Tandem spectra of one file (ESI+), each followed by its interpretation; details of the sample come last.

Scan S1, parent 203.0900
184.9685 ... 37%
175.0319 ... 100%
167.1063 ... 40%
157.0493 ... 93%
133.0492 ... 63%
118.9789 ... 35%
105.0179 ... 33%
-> The ion is C9H15O5+. A better scan would help confirm this. It comes off at 2.9 min.

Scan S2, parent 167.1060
151.1112 ... 31%
146.9609 ... 4%
141.0539 ... 4%
133.9267 ... 3%
133.1009 ... 34%
128.9505 ... 26%
123.1167 ... 56% = C9H15+ (loss of CO2)
123.0804 ... 17% = C8H11O+ (loss of C2H4O)
114.9713 ... 3%
111.0805 ... 6% = C7H11O+ (loss of C3H4O)
111.0443 ... 6% = C6H7O2+ (loss of C4H8)
109.1011 ... 48% = C8H13+ (loss of C2H2O2)
109.0648 ... 31% = C7H9O+ (loss of C3H6O)
108.0886 ... 4%
107.9599 ... 3%
107.0855 ... 100% = C8H11+ (loss of C2H4O2)
105.0702 ... 11% = C8H9+ (loss of C2H6O2)
96.9611 ... 6%
95.0855 ... 25% = C7H11+ (loss of C3H4O2)
95.0491 ... 5% = C6H7O+ (loss of C4H8O)
93.0701 ... 42% = C7H9+ (loss of C3H6O2)
91.0545 ... 3%
85.0288 ... 4% = C4H5O2+ (loss of C6H10)
81.0703 ... 37% = C6H9+ (loss of C4H6O2)
79.0544 ... 4% = C6H7+ (loss of C4H8O2)
71.0496 ... 4% = C4H7O+ (loss of C6H8O)
69.0704 ... 6% = C5H9+ (loss of C5H6O2)
67.0547 ... 12% = C5H7+
-> C10H15O2+; most likely C10H14O2 as [M+H]+. No structure assigned. (p = 0.76). It comes off at 2.9 min.
Chance of each structure for C10H14O2 [M+H]+: Nepetalactone, CC1=COC(=O)C2C(C)CCC12: 0.07; Wine lactone, CC1=CC2OC(=O)C(C)C2CC1: 0.04; other: 0.89

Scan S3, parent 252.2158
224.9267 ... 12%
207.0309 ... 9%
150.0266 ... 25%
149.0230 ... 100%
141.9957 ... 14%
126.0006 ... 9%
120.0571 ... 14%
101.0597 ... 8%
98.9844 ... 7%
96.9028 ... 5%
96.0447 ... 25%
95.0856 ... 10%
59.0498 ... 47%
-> Unassigned. It comes off at 2.9 min.

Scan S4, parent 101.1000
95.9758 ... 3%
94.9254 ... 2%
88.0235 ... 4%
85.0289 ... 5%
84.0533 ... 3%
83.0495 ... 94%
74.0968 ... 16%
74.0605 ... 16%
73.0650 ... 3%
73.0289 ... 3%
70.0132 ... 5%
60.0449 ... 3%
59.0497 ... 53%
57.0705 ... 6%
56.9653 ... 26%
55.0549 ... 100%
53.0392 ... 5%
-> Unassigned. It comes off at 2.9 min.

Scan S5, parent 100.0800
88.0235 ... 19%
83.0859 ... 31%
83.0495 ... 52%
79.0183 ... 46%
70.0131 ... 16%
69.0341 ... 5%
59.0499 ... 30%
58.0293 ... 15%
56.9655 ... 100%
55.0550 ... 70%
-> Unknown. It comes off at 2.9 min.

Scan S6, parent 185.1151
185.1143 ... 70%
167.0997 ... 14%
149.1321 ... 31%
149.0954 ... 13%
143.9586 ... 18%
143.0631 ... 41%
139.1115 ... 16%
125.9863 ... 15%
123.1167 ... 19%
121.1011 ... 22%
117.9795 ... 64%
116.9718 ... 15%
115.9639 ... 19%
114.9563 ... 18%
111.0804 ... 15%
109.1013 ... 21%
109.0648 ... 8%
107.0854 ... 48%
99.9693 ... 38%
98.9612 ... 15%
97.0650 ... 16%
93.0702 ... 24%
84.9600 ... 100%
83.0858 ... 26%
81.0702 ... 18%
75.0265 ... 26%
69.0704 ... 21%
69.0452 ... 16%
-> Mass differences fit 2 H2O to 149.0954. It comes off at 3.0 min.

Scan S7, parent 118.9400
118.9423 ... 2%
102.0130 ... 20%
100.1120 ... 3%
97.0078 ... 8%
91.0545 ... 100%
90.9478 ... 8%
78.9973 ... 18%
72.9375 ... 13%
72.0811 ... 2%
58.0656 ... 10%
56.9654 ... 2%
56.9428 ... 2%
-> No annotation. It comes off at 3.0 min.

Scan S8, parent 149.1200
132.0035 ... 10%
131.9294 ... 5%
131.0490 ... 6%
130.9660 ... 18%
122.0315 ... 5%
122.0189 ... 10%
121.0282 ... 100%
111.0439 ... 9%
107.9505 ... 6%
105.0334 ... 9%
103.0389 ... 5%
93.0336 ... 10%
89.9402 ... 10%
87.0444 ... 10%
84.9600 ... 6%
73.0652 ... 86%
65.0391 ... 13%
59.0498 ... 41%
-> No confident match or formula. It comes off at 3.0 min.

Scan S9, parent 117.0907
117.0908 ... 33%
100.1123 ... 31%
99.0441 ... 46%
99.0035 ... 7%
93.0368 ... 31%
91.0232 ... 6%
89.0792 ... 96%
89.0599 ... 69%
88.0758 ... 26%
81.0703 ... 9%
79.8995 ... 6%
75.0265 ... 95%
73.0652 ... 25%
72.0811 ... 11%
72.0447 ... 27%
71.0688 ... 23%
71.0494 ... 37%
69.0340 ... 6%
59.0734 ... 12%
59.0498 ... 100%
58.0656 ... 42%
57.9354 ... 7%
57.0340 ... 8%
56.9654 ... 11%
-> The ion is C6H13O2+. Much of the strong signal is not assigned to this ion. It comes off at 3.0 min.

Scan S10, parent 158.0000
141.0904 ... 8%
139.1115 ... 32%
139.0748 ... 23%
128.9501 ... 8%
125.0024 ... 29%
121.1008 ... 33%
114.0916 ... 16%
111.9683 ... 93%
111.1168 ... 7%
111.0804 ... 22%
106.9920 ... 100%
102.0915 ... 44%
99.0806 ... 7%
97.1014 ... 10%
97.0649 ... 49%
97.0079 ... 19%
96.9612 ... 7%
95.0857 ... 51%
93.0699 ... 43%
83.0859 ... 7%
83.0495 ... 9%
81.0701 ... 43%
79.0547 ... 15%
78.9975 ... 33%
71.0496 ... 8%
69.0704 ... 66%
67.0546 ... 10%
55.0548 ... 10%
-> Unassigned. It comes off at 3.0 min.

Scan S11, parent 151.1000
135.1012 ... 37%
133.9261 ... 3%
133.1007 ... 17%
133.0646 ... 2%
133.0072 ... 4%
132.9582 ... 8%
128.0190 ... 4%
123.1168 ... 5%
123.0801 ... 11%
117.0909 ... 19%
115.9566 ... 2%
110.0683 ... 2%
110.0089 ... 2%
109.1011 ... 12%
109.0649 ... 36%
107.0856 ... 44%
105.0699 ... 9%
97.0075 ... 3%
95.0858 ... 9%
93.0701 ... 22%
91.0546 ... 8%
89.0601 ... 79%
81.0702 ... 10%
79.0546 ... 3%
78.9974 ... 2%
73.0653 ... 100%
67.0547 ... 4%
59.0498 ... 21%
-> Fragments with one fitting formula: 109.1011 C8H13+, 107.0856 C8H11+, 105.0699 C8H9+, 95.0858 C7H11+, 93.0701 C7H9+, 91.0546 C7H7+, 81.0702 C6H9+. It comes off at 3.0 min.

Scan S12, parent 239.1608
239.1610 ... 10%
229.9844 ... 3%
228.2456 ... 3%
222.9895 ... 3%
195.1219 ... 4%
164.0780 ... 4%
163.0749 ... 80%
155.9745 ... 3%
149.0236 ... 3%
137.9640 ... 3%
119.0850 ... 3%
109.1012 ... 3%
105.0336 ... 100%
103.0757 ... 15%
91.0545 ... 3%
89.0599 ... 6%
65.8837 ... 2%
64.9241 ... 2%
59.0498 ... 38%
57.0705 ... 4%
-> Tentative composition C12H24NaO3+. This ion alone may not settle the call. It comes off at 3.0 min.

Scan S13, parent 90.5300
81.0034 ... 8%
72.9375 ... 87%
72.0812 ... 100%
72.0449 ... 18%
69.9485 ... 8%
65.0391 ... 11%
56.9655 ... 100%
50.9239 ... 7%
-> No annotation. It comes off at 3.0 min.

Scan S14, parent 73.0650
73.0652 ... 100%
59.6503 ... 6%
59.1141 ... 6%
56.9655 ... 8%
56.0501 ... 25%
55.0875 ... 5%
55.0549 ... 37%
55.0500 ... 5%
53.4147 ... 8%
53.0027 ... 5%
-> The ion is C4H9O+. A better scan would help confirm this. It comes off at 3.0 min.

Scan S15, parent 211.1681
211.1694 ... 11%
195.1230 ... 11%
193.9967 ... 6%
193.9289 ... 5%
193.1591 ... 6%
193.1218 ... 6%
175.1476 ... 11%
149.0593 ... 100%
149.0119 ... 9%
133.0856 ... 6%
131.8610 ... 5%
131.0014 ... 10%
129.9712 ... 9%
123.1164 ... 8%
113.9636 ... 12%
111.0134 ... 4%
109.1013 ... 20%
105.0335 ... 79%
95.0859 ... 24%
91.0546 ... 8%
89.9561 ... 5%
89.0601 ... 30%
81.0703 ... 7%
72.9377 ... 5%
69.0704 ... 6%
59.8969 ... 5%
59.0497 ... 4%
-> C13H23O2+; most likely C13H22O2 as [M+H]+. No structure assigned. It comes off at 3.0 min.

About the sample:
Organisms in the study include: Bacteria, Fungi
MS platform: Q Exactive Plus
Study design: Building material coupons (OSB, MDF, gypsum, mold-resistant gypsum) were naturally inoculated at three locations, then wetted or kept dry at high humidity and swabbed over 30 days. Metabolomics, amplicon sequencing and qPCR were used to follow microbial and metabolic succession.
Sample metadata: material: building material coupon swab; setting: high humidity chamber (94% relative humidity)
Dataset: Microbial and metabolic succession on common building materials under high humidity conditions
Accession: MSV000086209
